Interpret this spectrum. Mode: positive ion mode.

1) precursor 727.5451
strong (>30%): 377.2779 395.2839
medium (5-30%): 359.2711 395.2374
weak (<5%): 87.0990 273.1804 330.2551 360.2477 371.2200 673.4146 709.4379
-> Tentative formulas, best first: C40H75N2O9+, score 0.08. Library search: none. RT 1307 s.

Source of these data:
Source given for the study: vinegar
MS platform: Agilent 5977B,  TripleTOF5600
Run details: material: commercial vinegar
Study: Comprehensive Metabolomic Comparison of Five Cereal Vinegars Using Non-Targeted and Chemical Isotope Labeling LC-MS Analysis
Tags: GC-MS, LC-MS
Accession: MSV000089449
